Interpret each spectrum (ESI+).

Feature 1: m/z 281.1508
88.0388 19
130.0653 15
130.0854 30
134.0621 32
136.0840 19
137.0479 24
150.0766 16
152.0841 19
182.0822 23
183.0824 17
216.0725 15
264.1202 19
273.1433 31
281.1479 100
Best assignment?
Tentative composition C14H21N2O4+. A better scan would help confirm this. Elutes at 1.0 min.

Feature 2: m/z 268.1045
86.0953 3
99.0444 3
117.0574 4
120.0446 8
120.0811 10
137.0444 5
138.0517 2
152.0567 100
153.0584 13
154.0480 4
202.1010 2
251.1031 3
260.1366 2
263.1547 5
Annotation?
Tentatively 2'-Deoxyguanosine, N=c1nc(O)c2ncn(C3CC(O)C(CO)O3)c2[nH]1 (C10H13N5O4, [M+H]+). Likely class: Purine nucleosides. Estimated probability 0.56. Elutes at 0.9 min.
Peaks:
  152.0567 C5H6N5O+
  120.0811 C8H10N+
  120.0446 C7H6NO+
Chance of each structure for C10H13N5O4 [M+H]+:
  2'-Deoxyguanosine, N=c1nc(O)c2ncn(C3CC(O)C(CO)O3)c2[nH]1 56%
  Nc1nc(=O)c2ncn(C3OC(CO)CC3O)c2[nH]1 4%
  something else 40%

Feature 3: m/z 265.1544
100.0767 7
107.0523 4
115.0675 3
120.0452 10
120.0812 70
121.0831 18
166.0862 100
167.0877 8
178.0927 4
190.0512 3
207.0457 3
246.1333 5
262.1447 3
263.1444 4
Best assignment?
Tentatively 2-(5-aminopentanoylamino)-3-phenylpropanoic acid, NCCCCC(=O)NC(Cc1ccccc1)C(=O)O or a related isomer (C14H20N2O3, [M+H]+). Estimated probability 0.51. Elutes at 0.9 min.
Peaks:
  166.0862 C9H12NO2+ loss of C5H9NO
  120.0812 C8H10N+
  120.0452 C7H6NO+
  100.0767 C5H10NO+
Chance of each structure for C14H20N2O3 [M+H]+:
  2-(5-aminopentanoylamino)-3-phenylpropanoic acid, NCCCCC(=O)NC(Cc1ccccc1)C(=O)O 16%
  2-(4-aminopentanoylamino)-3-phenylpropanoic acid, CC(N)CCC(=O)NC(Cc1ccccc1)C(=O)O 11%
  2-[(4-amino-2-methylbutanoyl)amino]-3-phenylpropanoic acid, CC(CCN)C(=O)NC(Cc1ccccc1)C(=O)O 4%
  something else 69%

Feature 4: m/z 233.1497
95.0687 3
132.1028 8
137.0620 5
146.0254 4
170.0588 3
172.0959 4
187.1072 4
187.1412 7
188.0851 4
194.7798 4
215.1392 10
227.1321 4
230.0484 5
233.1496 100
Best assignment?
Ion C10H21N2O4+, likely [M+H]+ of C10H20N2O4; structure open. Elutes at 1.0 min.

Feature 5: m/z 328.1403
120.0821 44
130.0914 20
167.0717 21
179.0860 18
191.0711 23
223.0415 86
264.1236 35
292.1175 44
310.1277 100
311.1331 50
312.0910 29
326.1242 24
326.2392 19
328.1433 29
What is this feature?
Tentative composition C15H22NO7+. Elutes at 1.0 min.

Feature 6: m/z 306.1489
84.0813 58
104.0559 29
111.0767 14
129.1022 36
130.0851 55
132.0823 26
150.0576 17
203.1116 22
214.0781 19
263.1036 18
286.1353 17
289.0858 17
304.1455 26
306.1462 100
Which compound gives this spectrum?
Fragments with one fitting formula: 84.0813 C5H10N+. Possible markers: 84.0813 (lysine or pipecolate immonium). Elutes at 0.8 min.

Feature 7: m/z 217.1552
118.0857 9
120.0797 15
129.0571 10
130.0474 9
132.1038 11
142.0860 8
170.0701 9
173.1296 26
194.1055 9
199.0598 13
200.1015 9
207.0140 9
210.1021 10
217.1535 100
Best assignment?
Tentative composition C10H21N2O3+. Another ion of the same compound would help confirm this. Elutes at 0.9 min.

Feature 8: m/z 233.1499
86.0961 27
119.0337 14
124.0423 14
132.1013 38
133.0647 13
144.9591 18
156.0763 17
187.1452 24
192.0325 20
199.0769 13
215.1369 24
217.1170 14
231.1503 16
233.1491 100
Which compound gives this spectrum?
Ion C10H21N2O4+, likely [M+H]+ of C10H20N2O4; structure open. Elutes at 1.0 min.

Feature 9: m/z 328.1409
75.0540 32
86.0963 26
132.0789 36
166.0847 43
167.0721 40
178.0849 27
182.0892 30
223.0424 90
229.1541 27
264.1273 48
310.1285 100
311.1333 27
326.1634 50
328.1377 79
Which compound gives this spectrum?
Ion formula C15H22NO7+; adduct and structure open. A better scan would help confirm this. Elutes at 1.0 min.

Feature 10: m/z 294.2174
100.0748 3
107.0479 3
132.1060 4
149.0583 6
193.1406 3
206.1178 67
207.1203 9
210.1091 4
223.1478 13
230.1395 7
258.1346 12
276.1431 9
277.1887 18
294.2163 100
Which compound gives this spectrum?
Ion C16H28N3O2+, likely [M+H]+ of C16H27N3O2; structure open. Estimated probability 0.89. Elutes at 0.8 min.
Peaks:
  294.2163 precursor
  206.1178 C12H16NO2+ loss of C4H12N2
  100.0748 C5H10NO+

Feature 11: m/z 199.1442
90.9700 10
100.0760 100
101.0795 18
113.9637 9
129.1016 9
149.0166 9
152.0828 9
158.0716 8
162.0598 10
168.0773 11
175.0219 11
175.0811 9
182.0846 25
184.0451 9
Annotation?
Tentative composition C10H19N2O2+. Estimated probability 0.67. Elutes at 0.9 min.
Peaks:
  129.1016 C6H13N2O+ loss of C4H6O
  100.0760 C5H10NO+ loss of C5H9NO

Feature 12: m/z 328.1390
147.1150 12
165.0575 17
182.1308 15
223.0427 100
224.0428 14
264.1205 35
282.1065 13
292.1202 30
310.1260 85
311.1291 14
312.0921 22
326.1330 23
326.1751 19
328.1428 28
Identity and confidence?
Ion formula C15H22NO7+; adduct and structure open. A better scan would help confirm this. Elutes at 1.0 min.

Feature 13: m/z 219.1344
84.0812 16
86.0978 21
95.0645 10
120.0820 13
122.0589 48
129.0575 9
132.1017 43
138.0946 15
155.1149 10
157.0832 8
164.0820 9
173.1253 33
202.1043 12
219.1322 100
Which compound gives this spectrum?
Ion C9H19N2O4+, likely [M+H]+ of C9H18N2O4; structure open. Elutes at 0.9 min.

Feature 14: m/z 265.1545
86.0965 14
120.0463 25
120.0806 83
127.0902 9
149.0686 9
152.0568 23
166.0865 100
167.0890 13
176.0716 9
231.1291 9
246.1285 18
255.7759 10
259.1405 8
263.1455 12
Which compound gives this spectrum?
Ion C14H21N2O3+, likely [M+H]+ of C14H20N2O3; structure open. Likely class: Carboxylic acids and derivatives. Estimated probability 0.74. Elutes at 0.9 min.
Peaks:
  176.0716 C10H10NO2+ loss of C4H11NO
  166.0865 C9H12NO2+ loss of C5H9NO
  120.0806 C8H10N+
  86.0965 C5H12N+
Chance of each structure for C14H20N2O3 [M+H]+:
  2-(5-aminopentanoylamino)-3-phenylpropanoic acid, NCCCCC(=O)NC(Cc1ccccc1)C(=O)O 32%
  2-(butan-2-ylcarbamoylamino)-3-phenylpropanoic acid, CCC(C)NC(=O)NC(Cc1ccccc1)C(=O)O 5%
  Valylphenylalanine, CC(C)C(N)C(=O)NC(Cc1ccccc1)C(=O)O 5%
  something else 58%

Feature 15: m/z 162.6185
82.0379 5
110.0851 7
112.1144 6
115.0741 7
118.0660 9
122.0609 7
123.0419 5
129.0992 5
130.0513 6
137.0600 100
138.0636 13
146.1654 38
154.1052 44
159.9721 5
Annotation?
No confident match or formula. Elutes at 1.0 min.

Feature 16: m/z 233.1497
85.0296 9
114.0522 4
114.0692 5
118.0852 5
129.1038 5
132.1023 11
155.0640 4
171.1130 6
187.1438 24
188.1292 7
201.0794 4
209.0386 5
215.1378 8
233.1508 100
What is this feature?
Ion C10H21N2O4+, likely [M+H]+ of C10H20N2O4; structure open. Elutes at 1.0 min.

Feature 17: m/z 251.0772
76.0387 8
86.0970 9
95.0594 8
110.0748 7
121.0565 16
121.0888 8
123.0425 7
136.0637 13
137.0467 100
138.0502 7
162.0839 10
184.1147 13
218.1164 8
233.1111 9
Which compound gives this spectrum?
Tentative composition C10H11N4O4+. Another ion of the same compound would help confirm this. Estimated probability 0.73. Elutes at 1.0 min.
Peaks:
  137.0467 C5H5N4O+
  95.0594 C5H7N2+
  76.0387 C2H6NO2+

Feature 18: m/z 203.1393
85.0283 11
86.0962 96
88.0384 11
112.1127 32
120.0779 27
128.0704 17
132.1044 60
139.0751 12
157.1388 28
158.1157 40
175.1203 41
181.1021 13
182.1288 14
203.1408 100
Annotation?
Ion C9H19N2O3+, likely [M+H]+ of C9H18N2O3; structure open. Likely class: Carboxylic acids and derivatives. Estimated probability 0.81. Elutes at 0.8 min.
Peaks:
  203.1408 precursor
  139.0751 C8H11O2+ loss of CH8N2O
  128.0704 C6H10NO2+ loss of C3H9NO
  112.1127 C7H14N+ loss of C2H5NO3
  88.0384 C3H6NO2+
  86.0962 C5H12N+
  85.0283 C4H5O2+
Chance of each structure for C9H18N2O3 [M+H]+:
  Ala-Ile, CCC(C)C(NC(=O)C(C)N)C(=O)O 14%
  Ala-Leu, CC(C)CC(NC(=O)C(C)N)C(=O)O 10%
  H-Beta-Ala-Leu-OH, CC(C)CC(NC(=O)CCN)C(=O)O 4%
  something else 72%

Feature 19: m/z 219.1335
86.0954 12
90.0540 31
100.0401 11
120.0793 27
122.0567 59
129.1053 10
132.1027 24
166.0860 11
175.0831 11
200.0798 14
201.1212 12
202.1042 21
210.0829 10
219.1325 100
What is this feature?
Tentative composition C9H19N2O4+. Elutes at 1.0 min.

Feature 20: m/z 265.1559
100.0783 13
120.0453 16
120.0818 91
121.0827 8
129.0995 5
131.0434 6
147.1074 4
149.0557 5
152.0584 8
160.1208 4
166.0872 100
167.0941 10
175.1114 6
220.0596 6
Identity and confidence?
Tentatively 2-(5-aminopentanoylamino)-3-phenylpropanoic acid, NCCCCC(=O)NC(Cc1ccccc1)C(=O)O or a related isomer (C14H20N2O3, [M+H]+). Likely class: Carboxylic acids and derivatives. Estimated probability 0.51. Elutes at 0.9 min.
Peaks:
  175.1114 C12H15O+ loss of C2H6N2O2
  166.0872 C9H12NO2+ loss of C5H9NO
  120.0818 C8H10N+
  120.0453 C7H6NO+
Chance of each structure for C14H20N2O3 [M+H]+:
  2-(5-aminopentanoylamino)-3-phenylpropanoic acid, NCCCCC(=O)NC(Cc1ccccc1)C(=O)O 16%
  2-(4-aminopentanoylamino)-3-phenylpropanoic acid, CC(N)CCC(=O)NC(Cc1ccccc1)C(=O)O 11%
  2-[(4-amino-2-methylbutanoyl)amino]-3-phenylpropanoic acid, CC(CCN)C(=O)NC(Cc1ccccc1)C(=O)O 4%
  something else 69%

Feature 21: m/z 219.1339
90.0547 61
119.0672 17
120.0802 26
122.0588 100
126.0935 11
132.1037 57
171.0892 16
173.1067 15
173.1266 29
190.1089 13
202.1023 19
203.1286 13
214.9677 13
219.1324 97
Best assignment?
Ion C9H19N2O4+, likely [M+H]+ of C9H18N2O4; structure open. Elutes at 1.0 min.

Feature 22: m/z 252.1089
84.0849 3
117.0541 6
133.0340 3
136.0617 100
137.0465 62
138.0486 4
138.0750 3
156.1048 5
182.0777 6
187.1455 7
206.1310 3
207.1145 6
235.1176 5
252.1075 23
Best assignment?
Ion C10H14N5O3+, likely [M+H]+ of C10H13N5O3; structure open. A better scan would help confirm this. Estimated probability 0.77. Elutes at 0.8 min.
Peaks:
  252.1075 precursor
  137.0465 C5H5N4O+
  136.0617 C5H6N5+
  117.0541 C5H9O3+
Chance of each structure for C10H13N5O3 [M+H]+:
  cordycepin, Nc1ncnc2c1ncn2C1OC(CO)CC1O 18%
  5'-deoxyadenosine, CC1OC(n2cnc3c(N)ncnc32)C(O)C1O 4%
  something else 78%

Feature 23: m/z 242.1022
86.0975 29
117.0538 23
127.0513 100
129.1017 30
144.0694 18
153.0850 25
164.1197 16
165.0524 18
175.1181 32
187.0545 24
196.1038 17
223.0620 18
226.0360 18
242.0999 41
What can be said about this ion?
Tentative composition C9H17NNaO5+. Another ion of the same compound would help confirm this. Some main peaks are unassigned, so the spectrum may be mixed. Elutes at 1.0 min.

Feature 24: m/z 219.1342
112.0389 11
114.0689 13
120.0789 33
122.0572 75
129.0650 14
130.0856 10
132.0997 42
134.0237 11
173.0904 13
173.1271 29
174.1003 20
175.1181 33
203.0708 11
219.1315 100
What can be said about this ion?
No annotation. Elutes at 0.9 min.

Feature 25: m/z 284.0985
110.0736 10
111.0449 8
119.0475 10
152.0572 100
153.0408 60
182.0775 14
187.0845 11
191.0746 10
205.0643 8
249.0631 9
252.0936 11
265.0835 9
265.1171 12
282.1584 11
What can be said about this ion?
Tentative composition C10H14N5O5+. Estimated probability 0.69. Elutes at 0.8 min.
Peaks:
  249.0631 C10H9N4O4+ loss of H2O + NH3
  153.0408 C5H5N4O2+
  152.0572 C5H6N5O+
  111.0449 C6H7O2+
Chance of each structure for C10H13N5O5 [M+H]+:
  Guanosine, Nc1nc2c(ncn2C2OC(CO)C(O)C2O)c(=O)[nH]1 22%
  Nc1nc2c(ncn2CC2OC(O)C(O)C2O)c(=O)[nH]1 3%
  something else 75%

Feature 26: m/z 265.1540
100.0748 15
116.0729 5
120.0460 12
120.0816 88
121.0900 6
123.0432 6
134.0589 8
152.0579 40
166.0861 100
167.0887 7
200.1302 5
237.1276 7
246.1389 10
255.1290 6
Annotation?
Tentative composition C14H21N2O3+. Likely class: Carboxylic acids and derivatives. Estimated probability 0.58. Elutes at 0.9 min.
Peaks:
  166.0861 C9H12NO2+ loss of C5H9NO
  134.0589 C8H8NO+
  123.0432 C7H7O2+
  120.0816 C8H10N+
  100.0748 C5H10NO+
Chance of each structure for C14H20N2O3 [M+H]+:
  2-(5-aminopentanoylamino)-3-phenylpropanoic acid, NCCCCC(=O)NC(Cc1ccccc1)C(=O)O 20%
  something else 80%

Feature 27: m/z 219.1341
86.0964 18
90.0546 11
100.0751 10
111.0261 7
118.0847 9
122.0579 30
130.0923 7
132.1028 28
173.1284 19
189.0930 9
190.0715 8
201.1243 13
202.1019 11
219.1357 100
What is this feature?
Ion C9H19N2O4+, likely [M+H]+ of C9H18N2O4; structure open. Elutes at 0.9 min.

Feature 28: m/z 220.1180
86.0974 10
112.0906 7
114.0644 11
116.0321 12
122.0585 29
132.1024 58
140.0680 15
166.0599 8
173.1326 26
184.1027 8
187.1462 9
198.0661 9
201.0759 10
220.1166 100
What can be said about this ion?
Tentative composition C9H18NO5+. Elutes at 1.0 min.

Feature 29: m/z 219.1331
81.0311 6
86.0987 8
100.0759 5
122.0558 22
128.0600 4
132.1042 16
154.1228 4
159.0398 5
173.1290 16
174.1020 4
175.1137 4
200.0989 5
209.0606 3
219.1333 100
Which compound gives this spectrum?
Tentative composition C9H19N2O4+. A better scan would help confirm this. Elutes at 0.8 min.

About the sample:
Sample origin: Mus musculus
MS platform: Bruker impact HD (Q-TOF)
Time: embryonic day 17.5
Material: cecum
Study: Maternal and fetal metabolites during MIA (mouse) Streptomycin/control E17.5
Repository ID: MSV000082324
